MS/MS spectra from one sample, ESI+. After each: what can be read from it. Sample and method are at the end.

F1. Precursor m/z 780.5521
dominant, over 50%: 780.551 [C42H80NNaO8P+ precursor],184.074 | intermediate, 10 to 50%: 146.982 [C2H5NaO4P+] | minor, up to 10%: 723.495 [C39H73NaO8P+],722.486,721.479 [C39H71NaO8P+],599.498,597.487,575.506,185.078
Call: Ion formula probably C42H80NNaO8P+. Confidence 0.62. Elutes at 640 s.

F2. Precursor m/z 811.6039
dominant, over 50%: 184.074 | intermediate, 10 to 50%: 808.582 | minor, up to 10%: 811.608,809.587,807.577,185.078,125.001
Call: Probably PC 38:4, C46H84NO8P, as [M+H]+. The selected precursor is its M+1 isotope peak. Confidence 0.83. Elutes at 646 s.

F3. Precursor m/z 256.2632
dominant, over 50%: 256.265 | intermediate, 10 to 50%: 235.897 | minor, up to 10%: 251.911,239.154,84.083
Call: Ion formula probably C16H34NO+. A better scan would help confirm this. Elutes at 657 s.

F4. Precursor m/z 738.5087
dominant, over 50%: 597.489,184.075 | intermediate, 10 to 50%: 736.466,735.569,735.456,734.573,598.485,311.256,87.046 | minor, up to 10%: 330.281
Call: Composition C41H73NO8P+; not identified further. Elutes at 748 s.

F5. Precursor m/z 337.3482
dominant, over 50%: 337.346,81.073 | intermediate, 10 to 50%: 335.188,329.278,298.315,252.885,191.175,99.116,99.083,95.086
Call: Fragments with one fitting formula: 95.086 C7H11+. Elutes at 732 s.

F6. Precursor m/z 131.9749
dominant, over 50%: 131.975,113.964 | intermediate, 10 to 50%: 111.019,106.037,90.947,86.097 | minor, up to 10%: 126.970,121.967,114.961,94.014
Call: Reads as inorganic or metal-containing ion. Confidence 0.80. Elutes at 808 s.

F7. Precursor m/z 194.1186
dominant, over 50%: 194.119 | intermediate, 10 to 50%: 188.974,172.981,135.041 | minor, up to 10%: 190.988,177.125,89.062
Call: Ion formula probably C11H16NO2+. A better scan would help confirm this. Elutes at 676 s.

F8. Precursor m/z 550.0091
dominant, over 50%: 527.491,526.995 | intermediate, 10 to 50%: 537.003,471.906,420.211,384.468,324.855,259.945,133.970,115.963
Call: Reads as inorganic or metal-containing ion. Confidence 0.65. Elutes at 849 s.

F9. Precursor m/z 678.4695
dominant, over 50%: 184.074 [C5H15NO4P+] | intermediate, 10 to 50%: 678.471 [C35H69NO9P+ precursor] | minor, up to 10%: 185.077,125.002
Call: C35H69NO9P+; most likely C35H68NO9P as [M+H]+. No structure assigned. Class: Glycerophospholipids. Confidence 0.79. Elutes at 624 s.

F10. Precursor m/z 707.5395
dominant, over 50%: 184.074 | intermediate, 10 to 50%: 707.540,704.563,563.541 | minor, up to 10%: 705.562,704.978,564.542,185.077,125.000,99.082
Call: Tentatively the lipid PC 30:0 (C38H76NO8P, [M+H]+). The selected precursor is its M+1 isotope peak. Confidence 0.62. Elutes at 755 s.

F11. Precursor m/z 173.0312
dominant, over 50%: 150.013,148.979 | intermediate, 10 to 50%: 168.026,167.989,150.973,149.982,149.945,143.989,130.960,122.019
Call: Unassigned. Elutes at 830 s.

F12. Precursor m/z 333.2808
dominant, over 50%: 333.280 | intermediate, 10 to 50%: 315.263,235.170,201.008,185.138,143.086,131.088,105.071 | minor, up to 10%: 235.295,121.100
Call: Composition C22H37O2+; not identified further. A better scan would help confirm this. Elutes at 647 s.

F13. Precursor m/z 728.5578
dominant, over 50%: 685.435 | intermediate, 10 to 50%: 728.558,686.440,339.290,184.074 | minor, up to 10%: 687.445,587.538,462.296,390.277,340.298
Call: Ion formula probably C41H79NO7P+. Much of the strong signal is not assigned to this ion. Elutes at 740 s.

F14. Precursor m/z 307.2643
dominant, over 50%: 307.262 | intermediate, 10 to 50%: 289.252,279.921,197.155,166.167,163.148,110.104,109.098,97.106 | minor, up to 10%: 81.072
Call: Fragments with one fitting formula: 163.148 C12H19+. Elutes at 630 s.

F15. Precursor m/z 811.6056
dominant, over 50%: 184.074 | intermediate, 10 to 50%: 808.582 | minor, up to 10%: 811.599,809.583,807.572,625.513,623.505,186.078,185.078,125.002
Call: [M+H]+ of PC 38:4, C46H84NO8P. The selected precursor is its M+1 isotope peak. Confidence 0.90. Elutes at 725 s.

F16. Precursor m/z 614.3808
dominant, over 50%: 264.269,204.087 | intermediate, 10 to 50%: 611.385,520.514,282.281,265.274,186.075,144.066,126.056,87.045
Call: Fragments with one fitting formula: 144.066 C6H10NO3+, 126.056 C6H8NO2+. Elutes at 692 s.

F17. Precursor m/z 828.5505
dominant, over 50%: 828.553 [C46H80NNaO8P+ precursor],184.074 | intermediate, 10 to 50%: 825.625,770.485,769.483 [C43H71NaO8P+],646.492,645.488,623.506,185.079,146.983 [C2H5NaO4P+]
Call: Ion formula probably C46H80NNaO8P+. Confidence 0.52. Elutes at 714 s.

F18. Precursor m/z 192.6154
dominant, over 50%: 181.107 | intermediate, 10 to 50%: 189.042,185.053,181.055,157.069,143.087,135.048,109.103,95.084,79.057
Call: No annotation. Elutes at 609 s.

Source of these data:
Organism: Mus musculus
Acquired on: maXis
Study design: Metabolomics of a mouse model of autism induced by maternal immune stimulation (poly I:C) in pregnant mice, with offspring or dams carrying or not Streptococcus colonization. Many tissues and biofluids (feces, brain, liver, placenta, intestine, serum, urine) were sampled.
Treatment: saline, no Streptococcus
Material: placenta
Data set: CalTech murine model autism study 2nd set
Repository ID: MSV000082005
